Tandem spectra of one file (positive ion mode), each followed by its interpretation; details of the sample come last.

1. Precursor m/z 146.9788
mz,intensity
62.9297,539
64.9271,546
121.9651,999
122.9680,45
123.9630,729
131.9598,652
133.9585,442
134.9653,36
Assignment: Reads as inorganic or metal-containing ion. Observed at 497 s.

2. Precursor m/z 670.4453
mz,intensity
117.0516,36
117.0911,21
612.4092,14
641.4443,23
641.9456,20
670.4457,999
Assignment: Best ion formula, uncertain: C34H66NNaO8P+. This ion alone may not settle the call. Observed at 511 s.

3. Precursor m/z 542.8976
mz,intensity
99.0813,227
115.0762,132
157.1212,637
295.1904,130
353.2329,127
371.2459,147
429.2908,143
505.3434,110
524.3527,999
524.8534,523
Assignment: Low-mass fragments fit 115.0762 C6H11O2+, 99.0813 C6H11O+. Observed at 532 s.

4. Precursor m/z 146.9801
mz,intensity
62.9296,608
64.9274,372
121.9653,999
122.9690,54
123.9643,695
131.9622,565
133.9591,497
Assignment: Reads as inorganic or metal-containing ion. Observed at 533 s.

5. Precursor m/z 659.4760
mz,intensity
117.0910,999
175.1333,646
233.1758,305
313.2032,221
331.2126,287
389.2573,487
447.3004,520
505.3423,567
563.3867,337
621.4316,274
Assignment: Not annotated. Observed at 533 s.

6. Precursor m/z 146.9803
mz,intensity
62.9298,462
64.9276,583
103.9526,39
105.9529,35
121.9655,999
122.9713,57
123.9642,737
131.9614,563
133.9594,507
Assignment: Reads as inorganic or metal-containing ion. Observed at 534 s.

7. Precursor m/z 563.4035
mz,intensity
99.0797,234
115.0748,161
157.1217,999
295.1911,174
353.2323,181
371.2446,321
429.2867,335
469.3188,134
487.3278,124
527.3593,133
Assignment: Ranked ion formulas (unconfirmed): C32H55N2O6+ 0.34. Observed at 542 s.

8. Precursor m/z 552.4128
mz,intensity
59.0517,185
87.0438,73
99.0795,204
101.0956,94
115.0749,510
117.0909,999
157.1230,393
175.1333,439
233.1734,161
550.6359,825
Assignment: Low-mass fragments fit 157.1230 C9H17O2+, 87.0438 C4H7O2+. Observed at 545 s.

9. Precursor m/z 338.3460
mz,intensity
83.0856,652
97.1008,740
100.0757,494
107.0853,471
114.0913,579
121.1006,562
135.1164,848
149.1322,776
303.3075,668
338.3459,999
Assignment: Neutral losses: H2O + NH3 to 303.3075. Low-mass fragments fit 135.1164 C10H15+, 121.1006 C9H13+, 107.0853 C8H11+, 97.1008 C7H13+, 83.0856 C6H11+. Observed at 553 s.

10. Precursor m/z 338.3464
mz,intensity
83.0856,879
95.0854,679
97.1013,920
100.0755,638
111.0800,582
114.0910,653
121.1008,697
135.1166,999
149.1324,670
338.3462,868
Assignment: Low-mass fragments fit 135.1166 C10H15+, 121.1008 C9H13+, 97.1013 C7H13+, 95.0854 C7H11+, 83.0856 C6H11+. Observed at 554 s.

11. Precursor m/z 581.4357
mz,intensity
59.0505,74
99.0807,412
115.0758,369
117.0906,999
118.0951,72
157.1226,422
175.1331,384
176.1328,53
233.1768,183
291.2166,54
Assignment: Low-mass fragments fit 157.1226 C9H17O2+, 115.0758 C6H11O2+. Observed at 558 s.

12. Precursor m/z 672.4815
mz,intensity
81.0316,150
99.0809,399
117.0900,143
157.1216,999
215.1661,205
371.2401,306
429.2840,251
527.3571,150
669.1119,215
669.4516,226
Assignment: Low-mass fragments fit 99.0809 C6H11O+. Observed at 574 s.

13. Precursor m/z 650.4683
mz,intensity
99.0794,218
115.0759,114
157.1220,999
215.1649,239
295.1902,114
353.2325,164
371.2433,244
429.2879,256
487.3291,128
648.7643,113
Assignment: Low-mass fragments fit 115.0759 C6H11O2+. Ranked ion formulas (unconfirmed): C34H68NO8S+ 0.11. Observed at 577 s.

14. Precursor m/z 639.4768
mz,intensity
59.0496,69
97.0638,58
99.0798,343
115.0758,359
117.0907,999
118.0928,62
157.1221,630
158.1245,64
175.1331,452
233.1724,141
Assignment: Low-mass fragments fit 115.0758 C6H11O2+, 59.0496 C3H7O+. Observed at 580 s.

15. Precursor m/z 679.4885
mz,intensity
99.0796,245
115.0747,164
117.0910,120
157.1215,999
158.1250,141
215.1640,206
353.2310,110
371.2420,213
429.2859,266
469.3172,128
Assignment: Ranked ion formulas (unconfirmed): C38H67N2O8+ 0.14. Observed at 589 s.

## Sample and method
Source: Mus musculus
Instrument: impact
This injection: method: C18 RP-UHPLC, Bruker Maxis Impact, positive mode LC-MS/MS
